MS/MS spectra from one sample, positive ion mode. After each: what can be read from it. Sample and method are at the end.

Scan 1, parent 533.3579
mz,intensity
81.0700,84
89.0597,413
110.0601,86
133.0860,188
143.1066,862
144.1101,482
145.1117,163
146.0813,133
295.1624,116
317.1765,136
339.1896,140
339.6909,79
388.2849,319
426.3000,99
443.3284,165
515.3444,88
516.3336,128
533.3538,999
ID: By mass alone: 146.0813 C6H12NO3+, 143.1066 C8H15O2+, 110.0601 C6H8NO+, 89.0597 C4H9O2+, 81.0700 C6H9+. Retention time: 266 s.

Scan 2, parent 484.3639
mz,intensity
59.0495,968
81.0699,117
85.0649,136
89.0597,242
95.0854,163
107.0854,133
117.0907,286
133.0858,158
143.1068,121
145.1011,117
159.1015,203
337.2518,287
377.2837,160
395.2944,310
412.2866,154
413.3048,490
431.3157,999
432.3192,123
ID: Tentative composition C27H50NO6+. This ion alone may not settle the call. Estimated probability 0.85. Retention time: 268 s.
Assigned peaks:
431.3157: C27H43O4+ (2 H2O + NH3 lost)
413.3048: C27H41O3+ (H9NO3 lost)
395.2944: C27H39O2+ (H11NO4 lost)
337.2518: C24H33O+
159.1015: C8H15O3+
145.1011: C11H13+
143.1068: C8H15O2+
117.0907: C6H13O2+
107.0854: C8H11+
95.0854: C7H11+
85.0649: C5H9O+
81.0699: C6H9+
59.0495: C3H7O+

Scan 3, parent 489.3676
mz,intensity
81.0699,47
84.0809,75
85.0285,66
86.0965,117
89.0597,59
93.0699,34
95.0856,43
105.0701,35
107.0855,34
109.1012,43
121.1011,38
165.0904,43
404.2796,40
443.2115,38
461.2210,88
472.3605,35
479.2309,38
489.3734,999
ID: By mass alone: 121.1011 C9H13+, 109.1012 C8H13+, 107.0855 C8H11+, 105.0701 C8H9+, 95.0856 C7H11+, 93.0699 C7H9+, 89.0597 C4H9O2+, 86.0965 C5H12N+, 85.0285 C4H5O2+, 84.0809 C5H10N+, 81.0699 C6H9+. Retention time: 272 s.

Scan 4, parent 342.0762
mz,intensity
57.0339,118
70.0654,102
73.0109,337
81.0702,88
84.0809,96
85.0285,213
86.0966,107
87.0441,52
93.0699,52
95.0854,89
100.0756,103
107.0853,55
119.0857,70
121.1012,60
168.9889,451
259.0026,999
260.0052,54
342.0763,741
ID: Tentative formulas, best first: C11H21NO7PS+ (97% of fragment height); C16H17NNaO4S+ (97% of fragment height). By mass alone: 121.1012 C9H13+, 119.0857 C9H11+, 107.0853 C8H11+, 100.0756 C5H10NO+, 95.0854 C7H11+, 93.0699 C7H9+, 87.0441 C4H7O2+, 86.0966 C5H12N+, 85.0285 C4H5O2+, 84.0809 C5H10N+, 81.0702 C6H9+, 70.0654 C4H8N+, 57.0339 C3H5O+. Retention time: 272 s.

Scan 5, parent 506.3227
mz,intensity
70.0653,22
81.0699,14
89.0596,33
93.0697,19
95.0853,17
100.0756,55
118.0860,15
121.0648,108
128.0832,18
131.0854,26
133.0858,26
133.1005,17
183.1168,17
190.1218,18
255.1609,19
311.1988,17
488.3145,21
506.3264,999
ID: Tentative composition C27H49KNO5+. This ion alone may not settle the call. Estimated probability 0.80. Retention time: 277 s.
Assigned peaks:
506.3264: C27H49KNO5+ precursor
488.3145: C27H47KNO4+ (H2O lost)
311.1988: C16H32KO3+
255.1609: C17H21NO+•
190.1218: C12H16NO+
183.1168: C14H15+
131.0854: C10H11+
121.0648: C8H9O+
118.0860: C5H12NO2+
100.0756: C5H10NO+
95.0853: C7H11+
93.0697: C7H9+
81.0699: C6H9+
70.0653: C4H8N+

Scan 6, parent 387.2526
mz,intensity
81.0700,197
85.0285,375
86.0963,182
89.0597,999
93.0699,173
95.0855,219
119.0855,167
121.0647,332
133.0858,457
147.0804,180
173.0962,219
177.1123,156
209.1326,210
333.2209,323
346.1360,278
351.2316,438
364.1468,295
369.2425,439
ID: Mass differences fit H2O to 369.2425, 2 H2O to 351.2316, 3 H2O to 333.2209. By mass alone: 121.0647 C8H9O+, 119.0855 C9H11+, 95.0855 C7H11+, 93.0699 C7H9+, 89.0597 C4H9O2+, 86.0963 C5H12N+, 85.0285 C4H5O2+, 81.0700 C6H9+. Retention time: 282 s.

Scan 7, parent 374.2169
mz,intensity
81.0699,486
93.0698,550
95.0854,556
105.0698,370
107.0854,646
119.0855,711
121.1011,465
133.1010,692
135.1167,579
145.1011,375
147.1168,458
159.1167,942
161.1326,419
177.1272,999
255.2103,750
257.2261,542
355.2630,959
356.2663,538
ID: Tentative composition C18H32NO7+. A better scan would help confirm this. Estimated probability 0.82. Retention time: 282 s.
Assigned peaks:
177.1272: C12H17O+
161.1326: C12H17+
159.1167: C12H15+
147.1168: C11H15+
145.1011: C11H13+
135.1167: C10H15+
121.1011: C9H13+
119.0855: C9H11+
107.0854: C8H11+
105.0698: C8H9+
95.0854: C7H11+
93.0698: C7H9+
81.0699: C6H9+

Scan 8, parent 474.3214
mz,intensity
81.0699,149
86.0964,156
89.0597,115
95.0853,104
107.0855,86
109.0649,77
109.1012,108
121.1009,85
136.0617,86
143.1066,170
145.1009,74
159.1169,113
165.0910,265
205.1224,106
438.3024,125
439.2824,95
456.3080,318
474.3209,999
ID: Tentative composition C28H44NO5+. Estimated probability 0.63. Retention time: 285 s.
Assigned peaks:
474.3209: C28H44NO5+ precursor
439.2824: C28H39O4+ (H2O + NH3 lost)
205.1224: C13H17O2+
165.0910: C10H13O2+
159.1169: C12H15+
145.1009: C11H13+
143.1066: C8H15O2+
121.1009: C9H13+
109.1012: C8H13+
109.0649: C7H9O+
107.0855: C8H11+
95.0853: C7H11+
86.0964: C5H12N+
81.0699: C6H9+

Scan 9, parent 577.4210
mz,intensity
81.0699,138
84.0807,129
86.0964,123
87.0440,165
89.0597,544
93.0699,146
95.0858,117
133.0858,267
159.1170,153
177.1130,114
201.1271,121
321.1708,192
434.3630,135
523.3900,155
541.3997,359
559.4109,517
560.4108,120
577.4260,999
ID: Mass differences fit H2O to 559.4109, 2 H2O to 541.3997, 3 H2O to 523.3900. By mass alone: 159.1170 C12H15+, 95.0858 C7H11+, 93.0699 C7H9+, 89.0597 C4H9O2+, 87.0440 C4H7O2+, 86.0964 C5H12N+, 84.0807 C5H10N+, 81.0699 C6H9+. Retention time: 286 s.

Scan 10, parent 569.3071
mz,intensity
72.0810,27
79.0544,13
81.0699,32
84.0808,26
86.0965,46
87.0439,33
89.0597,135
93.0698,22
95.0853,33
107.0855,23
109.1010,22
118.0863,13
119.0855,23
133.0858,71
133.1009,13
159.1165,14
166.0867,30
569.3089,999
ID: Tentative formulas, best first: C28H45N2O10+ (100% of fragment height). By mass alone: 166.0867 C9H12NO2+, 159.1165 C12H15+, 119.0855 C9H11+, 118.0863 C5H12NO2+, 109.1010 C8H13+, 107.0855 C8H11+, 95.0853 C7H11+, 93.0698 C7H9+, 89.0597 C4H9O2+, 87.0439 C4H7O2+, 86.0965 C5H12N+, 84.0808 C5H10N+, 81.0699 C6H9+, 79.0544 C6H7+, 72.0810 C4H10N+. Retention time: 286 s.

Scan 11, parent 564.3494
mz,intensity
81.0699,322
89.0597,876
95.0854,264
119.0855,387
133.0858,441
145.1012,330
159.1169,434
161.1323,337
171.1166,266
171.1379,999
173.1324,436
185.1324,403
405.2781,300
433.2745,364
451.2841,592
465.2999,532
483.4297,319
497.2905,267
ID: By mass alone: 173.1324 C13H17+, 171.1379 C10H19O2+, 171.1166 C13H15+, 161.1323 C12H17+, 159.1169 C12H15+, 145.1012 C11H13+, 119.0855 C9H11+, 95.0854 C7H11+, 89.0597 C4H9O2+, 81.0699 C6H9+. Retention time: 288 s.

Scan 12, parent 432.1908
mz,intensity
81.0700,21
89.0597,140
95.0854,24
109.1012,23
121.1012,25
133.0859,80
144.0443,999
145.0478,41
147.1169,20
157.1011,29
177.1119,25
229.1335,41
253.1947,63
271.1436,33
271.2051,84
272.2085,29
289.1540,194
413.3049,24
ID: Tentative formulas, best first: C25H26N3O4+ (87% of fragment height). The first would be C25H25N3O4 as [M+H]+. If C25H26N3O4+: peaks explained: 289.1540 C16H21N2O3+, 229.1335 C14H17N2O+, 144.0443 C9H6NO+. Retention time: 289 s.

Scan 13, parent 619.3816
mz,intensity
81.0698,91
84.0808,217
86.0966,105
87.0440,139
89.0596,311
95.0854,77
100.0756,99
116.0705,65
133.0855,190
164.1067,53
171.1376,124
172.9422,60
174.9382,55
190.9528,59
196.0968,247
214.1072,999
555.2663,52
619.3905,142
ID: By mass alone: 164.1067 C10H14NO+, 116.0705 C5H10NO2+, 100.0756 C5H10NO+, 95.0854 C7H11+, 89.0596 C4H9O2+, 87.0440 C4H7O2+, 86.0966 C5H12N+, 84.0808 C5H10N+, 81.0698 C6H9+. Retention time: 289 s.

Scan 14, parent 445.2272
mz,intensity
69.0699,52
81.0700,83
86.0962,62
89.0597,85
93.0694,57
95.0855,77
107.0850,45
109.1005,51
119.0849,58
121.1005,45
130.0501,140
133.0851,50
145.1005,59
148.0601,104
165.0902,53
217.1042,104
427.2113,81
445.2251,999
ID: By mass alone: 145.1005 C11H13+, 130.0501 C5H8NO3+, 121.1005 C9H13+, 119.0849 C9H11+, 109.1005 C8H13+, 107.0850 C8H11+, 95.0855 C7H11+, 93.0694 C7H9+, 89.0597 C4H9O2+, 86.0962 C5H12N+, 81.0700 C6H9+, 69.0699 C5H9+. Retention time: 292 s.

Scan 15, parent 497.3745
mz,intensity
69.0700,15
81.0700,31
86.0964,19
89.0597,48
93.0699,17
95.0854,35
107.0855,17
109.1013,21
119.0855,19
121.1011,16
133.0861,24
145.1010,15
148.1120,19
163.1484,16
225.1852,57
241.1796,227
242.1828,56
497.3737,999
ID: By mass alone: 163.1484 C12H19+, 148.1120 C10H14N+, 145.1010 C11H13+, 121.1011 C9H13+, 119.0855 C9H11+, 109.1013 C8H13+, 107.0855 C8H11+, 95.0854 C7H11+, 93.0699 C7H9+, 89.0597 C4H9O2+, 86.0964 C5H12N+, 81.0700 C6H9+, 69.0700 C5H9+. Retention time: 298 s.

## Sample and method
Organism or sample type: Homo sapiens
Acquired on: Q Exactive
Study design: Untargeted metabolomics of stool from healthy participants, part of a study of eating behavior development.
Material: stool
Extract: ethanol-water (9:1)
Clinical group: healthy
Method: C18 RP-UHPLC, Q Exactive, positive mode
Study: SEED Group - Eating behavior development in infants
Tags: Metabolomics
